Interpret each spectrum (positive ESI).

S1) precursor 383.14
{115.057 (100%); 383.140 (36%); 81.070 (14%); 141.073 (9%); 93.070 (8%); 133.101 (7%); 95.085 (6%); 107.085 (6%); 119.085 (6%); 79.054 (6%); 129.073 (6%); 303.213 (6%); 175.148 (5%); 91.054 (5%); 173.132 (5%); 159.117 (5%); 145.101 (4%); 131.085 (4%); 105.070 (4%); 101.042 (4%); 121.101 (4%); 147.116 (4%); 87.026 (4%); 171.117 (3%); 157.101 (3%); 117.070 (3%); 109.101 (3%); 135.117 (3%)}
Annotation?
Low-mass fragments fit 119.085 C9H11+, 107.085 C8H11+, 95.085 C7H11+, 93.070 C7H9+, 81.070 C6H9+, 79.054 C6H7+. No formula scored well. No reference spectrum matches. Eluted at 8.9 min.

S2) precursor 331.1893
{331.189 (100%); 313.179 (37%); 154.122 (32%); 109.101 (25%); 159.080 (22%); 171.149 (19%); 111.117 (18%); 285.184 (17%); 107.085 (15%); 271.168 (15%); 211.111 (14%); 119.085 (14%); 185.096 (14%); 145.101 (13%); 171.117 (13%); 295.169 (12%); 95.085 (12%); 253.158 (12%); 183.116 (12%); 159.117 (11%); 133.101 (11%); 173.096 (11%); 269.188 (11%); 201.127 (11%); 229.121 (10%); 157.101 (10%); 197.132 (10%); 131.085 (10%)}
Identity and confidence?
Low-mass fragments fit 171.149 C9H19N2O+, 171.117 C13H15+, 159.117 C12H15+, 157.101 C12H13+, 154.122 C9H16NO+, 131.085 C10H11+, 119.085 C9H11+, 111.117 C8H15+, 109.101 C8H13+, 107.085 C8H11+, 95.085 C7H11+. No formula scored well. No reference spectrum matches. Eluted at 8.9 min.

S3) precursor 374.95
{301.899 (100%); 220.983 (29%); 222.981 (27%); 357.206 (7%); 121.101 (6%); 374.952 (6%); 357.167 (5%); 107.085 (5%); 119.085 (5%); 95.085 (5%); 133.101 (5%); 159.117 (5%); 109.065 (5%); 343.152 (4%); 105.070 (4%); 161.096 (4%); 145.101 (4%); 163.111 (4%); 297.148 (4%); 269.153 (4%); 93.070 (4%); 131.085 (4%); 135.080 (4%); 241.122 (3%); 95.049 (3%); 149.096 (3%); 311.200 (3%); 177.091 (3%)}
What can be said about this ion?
Low-mass fragments fit 121.101 C9H13+, 119.085 C9H11+, 107.085 C8H11+. No formula scored well. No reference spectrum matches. Eluted at 8.9 min.

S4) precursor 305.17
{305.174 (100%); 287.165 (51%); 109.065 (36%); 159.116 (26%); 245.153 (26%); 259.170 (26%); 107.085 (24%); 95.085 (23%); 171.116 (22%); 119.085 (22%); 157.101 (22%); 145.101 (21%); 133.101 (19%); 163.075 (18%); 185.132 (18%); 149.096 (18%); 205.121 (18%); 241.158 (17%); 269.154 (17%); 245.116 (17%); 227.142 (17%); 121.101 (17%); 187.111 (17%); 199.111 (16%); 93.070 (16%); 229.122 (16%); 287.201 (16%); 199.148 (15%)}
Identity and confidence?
Low-mass fragments fit 157.101 C12H13+, 121.101 C9H13+, 119.085 C9H11+, 109.065 C7H9O+, 107.085 C8H11+, 95.085 C7H11+, 93.070 C7H9+. No formula scored well. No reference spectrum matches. Eluted at 8.9 min.

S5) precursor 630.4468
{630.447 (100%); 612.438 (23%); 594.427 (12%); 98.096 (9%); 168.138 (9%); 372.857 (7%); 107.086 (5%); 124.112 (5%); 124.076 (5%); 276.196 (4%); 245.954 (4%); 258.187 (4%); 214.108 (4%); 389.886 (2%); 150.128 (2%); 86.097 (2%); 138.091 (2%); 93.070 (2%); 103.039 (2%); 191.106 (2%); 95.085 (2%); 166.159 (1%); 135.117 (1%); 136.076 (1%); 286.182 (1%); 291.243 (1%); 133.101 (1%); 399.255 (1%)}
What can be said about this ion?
Low-mass fragments fit 168.138 C10H18NO+, 166.159 C11H20N+, 150.128 C10H16N+, 136.076 C8H10NO+, 135.117 C10H15+, 124.112 C8H14N+, 124.076 C7H10NO+, 107.086 C8H11+, 103.039 C4H7O3+, 98.096 C6H12N+, 95.085 C7H11+, 93.070 C7H9+, 86.097 C5H12N+. No formula scored well. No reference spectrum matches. Eluted at 8.9 min.

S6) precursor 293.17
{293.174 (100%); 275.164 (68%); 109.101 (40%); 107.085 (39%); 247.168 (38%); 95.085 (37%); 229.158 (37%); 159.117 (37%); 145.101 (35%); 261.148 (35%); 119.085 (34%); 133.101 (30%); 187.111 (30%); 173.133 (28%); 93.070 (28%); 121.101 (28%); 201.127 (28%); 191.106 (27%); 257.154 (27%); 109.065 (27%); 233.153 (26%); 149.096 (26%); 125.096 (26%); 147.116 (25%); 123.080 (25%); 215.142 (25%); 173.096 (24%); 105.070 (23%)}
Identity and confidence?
Low-mass fragments fit 173.133 C13H17+, 149.096 C10H13O+, 125.096 C8H13O+, 121.101 C9H13+, 109.101 C8H13+, 109.065 C7H9O+, 107.085 C8H11+, 95.085 C7H11+, 93.070 C7H9+. No formula scored well. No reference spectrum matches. Eluted at 8.9 min.

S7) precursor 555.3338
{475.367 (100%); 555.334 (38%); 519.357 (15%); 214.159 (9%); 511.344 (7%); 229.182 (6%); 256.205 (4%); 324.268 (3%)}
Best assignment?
No formula scored well. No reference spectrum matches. Eluted at 9.0 min.

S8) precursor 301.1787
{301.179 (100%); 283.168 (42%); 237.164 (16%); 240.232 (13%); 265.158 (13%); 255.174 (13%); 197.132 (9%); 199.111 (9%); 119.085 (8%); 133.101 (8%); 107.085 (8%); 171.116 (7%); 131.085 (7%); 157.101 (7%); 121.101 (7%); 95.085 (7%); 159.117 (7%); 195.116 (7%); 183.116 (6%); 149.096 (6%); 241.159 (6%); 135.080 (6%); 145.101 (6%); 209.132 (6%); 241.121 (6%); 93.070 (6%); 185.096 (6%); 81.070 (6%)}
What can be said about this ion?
Low-mass fragments fit 171.116 C13H15+, 159.117 C12H15+, 157.101 C12H13+, 131.085 C10H11+, 121.101 C9H13+, 119.085 C9H11+, 107.085 C8H11+, 95.085 C7H11+, 93.070 C7H9+, 81.070 C6H9+. No formula scored well. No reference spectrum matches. Eluted at 9.0 min.

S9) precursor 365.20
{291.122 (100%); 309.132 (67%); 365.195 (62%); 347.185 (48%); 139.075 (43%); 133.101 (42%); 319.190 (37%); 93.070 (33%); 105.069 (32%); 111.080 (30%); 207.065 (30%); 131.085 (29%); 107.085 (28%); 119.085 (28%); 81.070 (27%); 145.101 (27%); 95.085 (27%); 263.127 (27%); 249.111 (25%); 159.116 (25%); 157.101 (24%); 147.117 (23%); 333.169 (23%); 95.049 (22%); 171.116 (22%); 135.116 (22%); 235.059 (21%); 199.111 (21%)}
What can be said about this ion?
Likely calcium adduct ion: CaC16H36NO3Cl+. This scan alone may not settle the call. Eluted at 9.0 min.

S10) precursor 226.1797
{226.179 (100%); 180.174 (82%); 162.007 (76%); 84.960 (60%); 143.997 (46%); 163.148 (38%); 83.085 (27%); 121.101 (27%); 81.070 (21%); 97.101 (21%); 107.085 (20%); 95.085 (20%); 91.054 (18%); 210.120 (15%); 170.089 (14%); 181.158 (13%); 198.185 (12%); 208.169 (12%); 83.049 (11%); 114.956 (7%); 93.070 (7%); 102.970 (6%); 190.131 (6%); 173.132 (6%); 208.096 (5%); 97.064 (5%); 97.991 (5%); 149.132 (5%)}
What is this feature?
Low-mass fragments fit 163.148 C12H19+, 149.132 C11H17+, 121.101 C9H13+, 107.085 C8H11+, 97.101 C7H13+, 95.085 C7H11+, 93.070 C7H9+, 83.085 C6H11+, 83.049 C5H7O+, 81.070 C6H9+. No formula scored well. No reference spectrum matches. Eluted at 9.1 min.

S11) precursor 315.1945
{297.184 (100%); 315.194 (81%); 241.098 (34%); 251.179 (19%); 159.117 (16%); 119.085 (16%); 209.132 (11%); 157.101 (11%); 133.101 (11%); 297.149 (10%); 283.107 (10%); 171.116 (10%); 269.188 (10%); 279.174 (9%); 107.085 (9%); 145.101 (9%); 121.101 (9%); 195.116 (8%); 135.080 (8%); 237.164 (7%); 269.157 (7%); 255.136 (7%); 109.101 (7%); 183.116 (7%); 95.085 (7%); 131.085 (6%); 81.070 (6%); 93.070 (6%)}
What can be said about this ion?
Low-mass fragments fit 171.116 C13H15+, 159.117 C12H15+, 157.101 C12H13+, 135.080 C9H11O+, 131.085 C10H11+, 121.101 C9H13+, 119.085 C9H11+, 109.101 C8H13+, 107.085 C8H11+, 95.085 C7H11+, 93.070 C7H9+, 81.070 C6H9+. No formula scored well. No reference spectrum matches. Eluted at 9.1 min.

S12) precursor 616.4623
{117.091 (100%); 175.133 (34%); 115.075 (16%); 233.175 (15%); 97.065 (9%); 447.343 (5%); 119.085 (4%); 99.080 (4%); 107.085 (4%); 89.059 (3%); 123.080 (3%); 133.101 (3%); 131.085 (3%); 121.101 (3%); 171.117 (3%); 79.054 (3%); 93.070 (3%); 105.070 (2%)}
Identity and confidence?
Low-mass fragments fit 117.091 C6H13O2+, 115.075 C6H11O2+, 97.065 C6H9O+. No formula scored well. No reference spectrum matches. Eluted at 9.1 min.

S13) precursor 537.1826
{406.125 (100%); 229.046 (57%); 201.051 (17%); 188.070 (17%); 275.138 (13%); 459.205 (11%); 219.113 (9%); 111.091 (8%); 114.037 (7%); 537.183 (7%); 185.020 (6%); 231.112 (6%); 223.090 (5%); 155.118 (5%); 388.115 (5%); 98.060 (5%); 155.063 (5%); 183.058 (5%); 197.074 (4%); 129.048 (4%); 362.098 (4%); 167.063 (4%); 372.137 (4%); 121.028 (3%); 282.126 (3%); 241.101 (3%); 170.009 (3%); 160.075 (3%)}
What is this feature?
Low-mass fragments fit 111.091 C6H11N2+. No formula scored well. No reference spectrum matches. Eluted at 9.1 min.

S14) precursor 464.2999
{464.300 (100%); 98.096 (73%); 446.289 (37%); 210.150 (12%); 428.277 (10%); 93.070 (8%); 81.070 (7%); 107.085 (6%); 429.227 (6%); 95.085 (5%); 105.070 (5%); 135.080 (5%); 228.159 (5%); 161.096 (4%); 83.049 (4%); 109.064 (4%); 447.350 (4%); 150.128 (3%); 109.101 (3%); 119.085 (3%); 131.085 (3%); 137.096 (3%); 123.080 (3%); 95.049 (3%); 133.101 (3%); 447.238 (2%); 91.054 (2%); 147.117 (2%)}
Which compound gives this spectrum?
Low-mass fragments fit 135.080 C9H11O+, 107.085 C8H11+, 105.070 C8H9+, 98.096 C6H12N+, 95.085 C7H11+, 93.070 C7H9+, 83.049 C5H7O+, 81.070 C6H9+. No formula scored well. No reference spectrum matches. Eluted at 9.1 min.

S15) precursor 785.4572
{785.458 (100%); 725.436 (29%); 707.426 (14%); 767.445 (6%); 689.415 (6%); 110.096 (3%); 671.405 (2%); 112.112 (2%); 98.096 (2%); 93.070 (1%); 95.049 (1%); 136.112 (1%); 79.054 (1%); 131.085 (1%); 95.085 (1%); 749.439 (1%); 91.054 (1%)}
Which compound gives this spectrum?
Low-mass fragments fit 112.112 C7H14N+, 110.096 C7H12N+, 98.096 C6H12N+. No formula scored well. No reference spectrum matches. Eluted at 9.1 min.

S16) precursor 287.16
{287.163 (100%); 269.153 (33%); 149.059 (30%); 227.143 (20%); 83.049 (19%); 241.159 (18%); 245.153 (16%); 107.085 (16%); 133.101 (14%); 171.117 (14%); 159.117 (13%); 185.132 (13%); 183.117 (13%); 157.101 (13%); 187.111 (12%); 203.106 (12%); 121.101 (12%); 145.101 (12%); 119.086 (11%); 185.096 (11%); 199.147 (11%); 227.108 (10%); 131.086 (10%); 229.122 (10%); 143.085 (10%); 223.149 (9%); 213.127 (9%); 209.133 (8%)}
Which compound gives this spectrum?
Low-mass fragments fit 159.117 C12H15+, 121.101 C9H13+, 119.086 C9H11+, 107.085 C8H11+, 83.049 C5H7O+. No formula scored well. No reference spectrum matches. Eluted at 9.2 min.

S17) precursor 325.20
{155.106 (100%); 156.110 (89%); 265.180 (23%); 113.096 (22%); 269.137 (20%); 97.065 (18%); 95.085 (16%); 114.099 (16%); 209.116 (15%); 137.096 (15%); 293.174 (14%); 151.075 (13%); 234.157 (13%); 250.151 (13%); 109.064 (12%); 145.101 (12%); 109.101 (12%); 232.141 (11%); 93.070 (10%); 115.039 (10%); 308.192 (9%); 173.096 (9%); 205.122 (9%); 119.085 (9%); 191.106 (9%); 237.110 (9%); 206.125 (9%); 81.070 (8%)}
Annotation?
Low-mass fragments fit 155.106 C9H15O2+, 137.096 C9H13O+, 119.085 C9H11+, 115.039 C5H7O3+, 113.096 C7H13O+, 109.101 C8H13+, 109.064 C7H9O+, 97.065 C6H9O+, 95.085 C7H11+, 93.070 C7H9+, 81.070 C6H9+. No formula scored well. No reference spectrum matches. Eluted at 9.2 min.

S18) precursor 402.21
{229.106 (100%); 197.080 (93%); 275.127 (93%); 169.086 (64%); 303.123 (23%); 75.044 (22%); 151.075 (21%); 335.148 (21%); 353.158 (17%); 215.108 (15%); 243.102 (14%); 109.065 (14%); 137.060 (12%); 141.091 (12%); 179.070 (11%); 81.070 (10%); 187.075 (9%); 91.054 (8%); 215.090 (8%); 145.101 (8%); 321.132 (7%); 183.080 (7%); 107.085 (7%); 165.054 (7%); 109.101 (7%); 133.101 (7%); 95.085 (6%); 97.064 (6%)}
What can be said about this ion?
Low-mass fragments fit 141.091 C8H13O2+, 109.101 C8H13+, 109.065 C7H9O+, 107.085 C8H11+, 95.085 C7H11+, 91.054 C7H7+, 81.070 C6H9+, 75.044 C3H7O2+. No formula scored well. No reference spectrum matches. Eluted at 9.2 min.

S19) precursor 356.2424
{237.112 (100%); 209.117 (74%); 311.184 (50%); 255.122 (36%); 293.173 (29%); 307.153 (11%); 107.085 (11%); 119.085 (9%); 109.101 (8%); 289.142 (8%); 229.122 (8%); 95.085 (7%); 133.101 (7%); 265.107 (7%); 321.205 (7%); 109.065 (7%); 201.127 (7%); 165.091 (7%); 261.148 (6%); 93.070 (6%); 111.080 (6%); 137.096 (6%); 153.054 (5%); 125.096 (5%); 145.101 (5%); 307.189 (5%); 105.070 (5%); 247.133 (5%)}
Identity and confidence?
Low-mass fragments fit 153.054 C8H9O3+, 137.096 C9H13O+, 125.096 C8H13O+, 119.085 C9H11+, 111.080 C7H11O+, 109.101 C8H13+, 109.065 C7H9O+, 107.085 C8H11+, 105.070 C8H9+, 95.085 C7H11+, 93.070 C7H9+. No formula scored well. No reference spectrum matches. Eluted at 9.2 min.
